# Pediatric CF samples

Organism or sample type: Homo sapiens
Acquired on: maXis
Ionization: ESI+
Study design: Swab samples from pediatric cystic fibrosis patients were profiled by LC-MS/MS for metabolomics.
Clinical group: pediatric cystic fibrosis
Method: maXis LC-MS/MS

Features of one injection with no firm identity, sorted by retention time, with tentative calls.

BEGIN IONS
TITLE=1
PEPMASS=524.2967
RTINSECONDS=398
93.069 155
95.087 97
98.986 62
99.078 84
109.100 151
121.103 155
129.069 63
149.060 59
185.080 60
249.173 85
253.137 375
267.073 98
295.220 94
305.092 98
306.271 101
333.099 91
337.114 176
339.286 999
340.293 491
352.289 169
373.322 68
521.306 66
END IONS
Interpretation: The ion is C24H47NO9P+. A better scan would help confirm this.

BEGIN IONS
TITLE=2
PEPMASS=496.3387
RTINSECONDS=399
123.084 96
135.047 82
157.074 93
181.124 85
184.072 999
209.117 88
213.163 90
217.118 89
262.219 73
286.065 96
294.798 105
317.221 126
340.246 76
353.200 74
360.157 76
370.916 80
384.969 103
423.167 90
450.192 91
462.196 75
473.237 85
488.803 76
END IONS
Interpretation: Tentative composition C24H51NO7P+. Class: Glycerophospholipids. (p = 0.85).
Peaks:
184.072 C5H15NO4P+
209.117 C12H17O3+
213.163 C16H21+

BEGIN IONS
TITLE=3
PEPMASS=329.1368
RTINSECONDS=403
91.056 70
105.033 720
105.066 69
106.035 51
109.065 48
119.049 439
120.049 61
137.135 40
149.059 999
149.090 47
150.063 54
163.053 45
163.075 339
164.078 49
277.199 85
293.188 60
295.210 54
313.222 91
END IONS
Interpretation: [M+H]+ of C19H20O5; best candidate, uncertain: 2-(2-benzoyloxyethoxy)ethyl 4-methylbenzoate, Cc1ccc(C(=O)OCCOCCOC(=O)c2ccccc2)cc1. Class: Benzene and substituted derivatives. (p = 0.57).
Chance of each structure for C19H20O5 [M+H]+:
2-(2-benzoyloxyethoxy)ethyl 4-methylbenzoate, Cc1ccc(C(=O)OCCOCCOC(=O)c2ccccc2)cc1: 0.57
not listed: 0.43
Peaks:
105.033 C7H5O+
109.065 C7H9O+
119.049 C8H7O+
149.059 C9H9O2+
163.075 C10H11O2+

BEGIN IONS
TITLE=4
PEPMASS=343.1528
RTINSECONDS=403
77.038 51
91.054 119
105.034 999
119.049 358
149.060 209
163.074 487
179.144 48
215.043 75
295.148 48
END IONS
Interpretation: Likely Di(propylene glycol) dibenzoate, CC(COCC(C)OC(=O)c1ccccc1)OC(=O)c1ccccc1 or a close isomer (C20H22O5, [M+H]+). (p = 0.86).
Chance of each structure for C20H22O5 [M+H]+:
Di(propylene glycol) dibenzoate, CC(COCC(C)OC(=O)c1ccccc1)OC(=O)c1ccccc1: 0.44
2-(2-benzoyloxypropoxy)propyl benzoate, CC(COC(=O)c1ccccc1)OCC(C)OC(=O)c1ccccc1: 0.10
3-(3-benzoyloxypropoxy)propyl benzoate, O=C(OCCCOCCCOC(=O)c1ccccc1)c1ccccc1: 0.08
2-(1-benzoyloxypropan-2-yloxy)propyl benzoate, CC(COC(=O)c1ccccc1)OC(C)COC(=O)c1ccccc1: 0.03
not listed: 0.35
Peaks:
77.038 C6H5+
91.054 C7H7+
105.034 C7H5O+
119.049 C8H7O+

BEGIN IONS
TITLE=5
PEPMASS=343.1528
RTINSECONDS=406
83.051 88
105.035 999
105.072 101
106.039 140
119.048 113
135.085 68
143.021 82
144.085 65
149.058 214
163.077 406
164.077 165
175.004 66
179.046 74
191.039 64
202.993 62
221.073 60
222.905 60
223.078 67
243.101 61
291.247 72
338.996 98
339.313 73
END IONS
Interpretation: The ion is C20H23O5+.

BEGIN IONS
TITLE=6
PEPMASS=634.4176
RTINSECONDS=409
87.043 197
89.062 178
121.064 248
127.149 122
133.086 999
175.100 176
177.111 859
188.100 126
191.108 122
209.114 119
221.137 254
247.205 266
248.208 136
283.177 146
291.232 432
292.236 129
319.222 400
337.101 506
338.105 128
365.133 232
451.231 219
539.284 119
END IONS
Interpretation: Low-mass fragments fit 133.086 C6H13O3+, 87.043 C4H7O2+.

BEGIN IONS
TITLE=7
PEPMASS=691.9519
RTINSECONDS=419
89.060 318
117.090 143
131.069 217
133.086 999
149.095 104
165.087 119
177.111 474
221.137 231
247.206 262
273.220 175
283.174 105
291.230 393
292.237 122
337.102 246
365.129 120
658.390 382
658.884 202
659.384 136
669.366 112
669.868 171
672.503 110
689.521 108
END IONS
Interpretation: Low-mass fragments fit 133.086 C6H13O3+, 89.060 C4H9O2+.

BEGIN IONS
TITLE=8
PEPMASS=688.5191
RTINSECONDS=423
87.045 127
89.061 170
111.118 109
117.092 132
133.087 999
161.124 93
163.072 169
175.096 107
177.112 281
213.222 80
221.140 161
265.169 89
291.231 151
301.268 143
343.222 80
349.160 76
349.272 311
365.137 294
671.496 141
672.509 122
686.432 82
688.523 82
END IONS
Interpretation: The ion is C34H74NO12+.

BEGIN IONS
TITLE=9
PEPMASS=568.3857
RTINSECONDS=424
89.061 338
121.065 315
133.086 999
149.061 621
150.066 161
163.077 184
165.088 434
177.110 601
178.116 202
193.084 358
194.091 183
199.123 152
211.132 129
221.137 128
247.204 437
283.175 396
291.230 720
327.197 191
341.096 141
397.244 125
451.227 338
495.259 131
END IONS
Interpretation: Low-mass fragments fit 133.086 C6H13O3+, 121.065 C8H9O+.

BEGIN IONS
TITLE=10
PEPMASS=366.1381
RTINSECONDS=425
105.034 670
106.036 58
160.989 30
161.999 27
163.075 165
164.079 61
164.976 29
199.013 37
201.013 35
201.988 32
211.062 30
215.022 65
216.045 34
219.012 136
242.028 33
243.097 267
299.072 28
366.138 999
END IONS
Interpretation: Tentative composition C14H24NO10+. May be an in-source fragment. (p = 0.63).
Peaks:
105.034 C7H5O+
163.075 C10H11O2+
366.138 C14H24NO10+ precursor

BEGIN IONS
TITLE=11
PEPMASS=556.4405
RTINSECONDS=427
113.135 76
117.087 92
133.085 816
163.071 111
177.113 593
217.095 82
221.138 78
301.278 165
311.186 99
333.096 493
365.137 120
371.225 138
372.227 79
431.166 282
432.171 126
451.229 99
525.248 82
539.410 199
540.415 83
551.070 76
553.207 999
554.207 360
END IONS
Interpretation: Ion C28H62NO9+, likely [M+NH4]+ of C28H58O9; structure open. Much of the strong signal is not assigned to this ion.

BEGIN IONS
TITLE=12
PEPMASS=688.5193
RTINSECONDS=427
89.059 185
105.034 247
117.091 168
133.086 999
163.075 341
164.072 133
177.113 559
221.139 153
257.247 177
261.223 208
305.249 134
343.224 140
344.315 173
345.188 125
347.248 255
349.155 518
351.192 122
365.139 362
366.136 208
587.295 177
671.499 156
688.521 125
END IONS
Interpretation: The ion is C34H74NO12+. A better scan would help confirm this.

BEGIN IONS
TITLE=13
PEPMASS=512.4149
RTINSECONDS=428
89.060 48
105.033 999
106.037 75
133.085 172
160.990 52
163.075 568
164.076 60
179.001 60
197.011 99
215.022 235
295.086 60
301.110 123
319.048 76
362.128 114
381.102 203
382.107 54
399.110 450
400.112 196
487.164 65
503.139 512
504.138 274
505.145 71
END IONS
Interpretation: Ion C26H58NO8+, likely [M+NH4]+ of C26H54O8; structure open.

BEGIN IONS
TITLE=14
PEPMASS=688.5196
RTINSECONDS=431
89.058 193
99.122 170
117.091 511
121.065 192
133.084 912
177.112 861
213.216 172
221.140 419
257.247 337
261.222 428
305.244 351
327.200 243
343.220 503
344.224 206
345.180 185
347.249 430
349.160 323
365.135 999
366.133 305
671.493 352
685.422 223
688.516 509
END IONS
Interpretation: The ion is C34H74NO12+. A better scan would help confirm this.

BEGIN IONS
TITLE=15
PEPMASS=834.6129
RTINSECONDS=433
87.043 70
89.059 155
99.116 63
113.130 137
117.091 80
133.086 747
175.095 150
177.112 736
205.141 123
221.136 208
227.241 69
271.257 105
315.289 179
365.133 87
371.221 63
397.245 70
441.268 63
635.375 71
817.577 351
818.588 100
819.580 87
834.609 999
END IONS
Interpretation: Tentative composition C41H88NO15+. (p = 0.56).
Chance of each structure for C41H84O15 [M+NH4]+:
CCCCCCCCCCCCCOCCOCCOCCOCCOCCOCCOCCOCCOCCOCCOCCOCCOCCOCCO: 0.33
CC(C)CCCCCCCCCCOCCOCCOCCOCCOCCOCCOCCOCCOCCOCCOCCOCCOCCOCCO: 0.08
not listed: 0.59
Peaks:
87.043 C4H7O2+
89.059 C4H9O2+
99.116 C7H15+
117.091 C6H13O2+
133.086 C6H13O3+
175.095 C8H15O4+
177.112 C8H17O4+
315.289 C19H39O3+
371.221 C23H31O4+
441.268 C20H41O10+
834.609 C41H88NO15+ precursor

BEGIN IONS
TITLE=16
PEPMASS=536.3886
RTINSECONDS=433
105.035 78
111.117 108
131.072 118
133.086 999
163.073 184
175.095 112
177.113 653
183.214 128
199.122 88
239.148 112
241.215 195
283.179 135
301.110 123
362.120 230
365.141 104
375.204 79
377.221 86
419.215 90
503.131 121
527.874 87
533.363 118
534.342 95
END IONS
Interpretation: Low-mass fragments fit 133.086 C6H13O3+, 111.117 C8H15+.

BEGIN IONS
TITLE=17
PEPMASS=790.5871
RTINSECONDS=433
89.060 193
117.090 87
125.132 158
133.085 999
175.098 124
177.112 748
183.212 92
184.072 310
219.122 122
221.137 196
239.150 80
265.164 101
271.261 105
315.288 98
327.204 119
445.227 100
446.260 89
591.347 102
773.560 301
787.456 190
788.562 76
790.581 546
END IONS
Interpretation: Mass differences fit NH3 to 773.560. Low-mass fragments fit 125.132 C9H17+, 89.060 C4H9O2+.

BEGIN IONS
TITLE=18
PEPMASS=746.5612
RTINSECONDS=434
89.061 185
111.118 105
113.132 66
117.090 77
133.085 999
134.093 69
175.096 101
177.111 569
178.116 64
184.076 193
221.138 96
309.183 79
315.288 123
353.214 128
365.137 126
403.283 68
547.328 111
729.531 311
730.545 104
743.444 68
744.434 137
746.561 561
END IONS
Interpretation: Tentative composition C37H80NO13+. (p = 0.53).
Chance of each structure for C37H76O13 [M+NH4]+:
CCCCCCCCCCCCCOCCOCCOCCOCCOCCOCCOCCOCCOCCOCCOCCOCCO: 0.28
CC(C)CCCCCCCCCCOCCOCCOCCOCCOCCOCCOCCOCCOCCOCCOCCOCCO: 0.04
CCCCCCC(CCCCC)COCCOCCOCCOCCOCCOCCOCCOCCOCCOCCOCCOCCO: 0.03
not listed: 0.65
Peaks:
113.132 C8H17+
117.090 C6H13O2+
133.085 C6H13O3+
175.096 C8H15O4+
177.111 C8H17O4+
184.076 C12H10NO+
221.138 C10H21O5+
309.183 C21H25O2+
315.288 C19H39O3+
403.283 C25H39O4+
547.328 C24H51O13+
729.531 C37H77O13+
746.561 C37H80NO13+ precursor

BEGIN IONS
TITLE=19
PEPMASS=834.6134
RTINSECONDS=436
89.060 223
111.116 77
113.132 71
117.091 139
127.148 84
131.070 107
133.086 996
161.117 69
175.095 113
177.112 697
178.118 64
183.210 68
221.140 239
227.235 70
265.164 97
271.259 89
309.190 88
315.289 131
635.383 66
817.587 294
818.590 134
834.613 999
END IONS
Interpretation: Tentative composition C41H88NO15+. (p = 0.56).
Peaks:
89.060 C4H9O2+
111.116 C8H15+
113.132 C8H17+
117.091 C6H13O2+
127.148 C9H19+
131.070 C6H11O3+
133.086 C6H13O3+
161.117 C8H17O3+
177.112 C8H17O4+
183.210 C13H27+
221.140 C13H19NO2+•
265.164 C12H25O6+
309.190 C14H29O7+
315.289 C19H39O3+
635.383 C28H59O15+
817.587 C41H85O15+
834.613 C41H88NO15+ precursor

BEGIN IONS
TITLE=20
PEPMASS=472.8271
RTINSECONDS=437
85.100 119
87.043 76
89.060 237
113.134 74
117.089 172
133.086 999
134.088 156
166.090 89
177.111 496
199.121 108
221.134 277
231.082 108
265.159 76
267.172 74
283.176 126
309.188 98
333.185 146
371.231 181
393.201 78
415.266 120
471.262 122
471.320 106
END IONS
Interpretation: Low-mass fragments fit 89.060 C4H9O2+, 87.043 C4H7O2+.

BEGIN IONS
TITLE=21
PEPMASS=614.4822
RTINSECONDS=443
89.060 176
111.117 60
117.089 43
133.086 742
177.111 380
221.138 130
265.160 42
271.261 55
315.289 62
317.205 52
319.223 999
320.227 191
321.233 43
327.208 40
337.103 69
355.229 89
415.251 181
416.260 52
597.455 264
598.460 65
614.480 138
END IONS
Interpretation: Ion C31H68NO10+, likely [M+NH4]+ of C31H64O10; structure open. Class: Organooxygen compounds. (p = 0.98).
Chance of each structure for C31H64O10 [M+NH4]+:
CCCCCCCCCCCCCOCCOCCOCCOCCOCCOCCOCCOCCOCCO: 0.16
CC(C)CCCCCCCCCCOCCOCCOCCOCCOCCOCCOCCOCCOCCO: 0.05
not listed: 0.79
Peaks:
89.060 C4H9O2+
111.117 C8H15+
133.086 C6H13O3+
177.111 C8H17O4+
221.138 C10H21O5+
271.261 C17H35O2+
315.289 C19H39O3+
415.251 C18H39O10+
597.455 C31H65O10+
614.480 C31H68NO10+ precursor

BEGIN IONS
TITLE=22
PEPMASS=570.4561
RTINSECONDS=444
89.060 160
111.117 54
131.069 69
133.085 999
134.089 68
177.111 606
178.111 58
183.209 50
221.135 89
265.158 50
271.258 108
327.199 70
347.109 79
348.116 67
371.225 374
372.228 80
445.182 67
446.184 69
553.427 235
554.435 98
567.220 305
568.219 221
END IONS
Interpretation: Tentatively CCCCCCCCCCCCCOCCOCCOCCOCCOCCOCCOCCOCCO or a related isomer (C29H60O9, [M+NH4]+). Class: Organooxygen compounds. (p = 0.50).
Chance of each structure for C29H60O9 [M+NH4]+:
CCCCCCCCCCCCCOCCOCCOCCOCCOCCOCCOCCOCCO: 0.41
CC(C)CCCCCCCCCCOCCOCCOCCOCCOCCOCCOCCOCCO: 0.05
not listed: 0.54
Peaks:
89.060 C4H9O2+
111.117 C8H15+
131.069 C6H11O3+
133.085 C6H13O3+
177.111 C8H17O4+
327.199 C14H31O8+
371.225 C16H35O9+
553.427 C29H61O9+
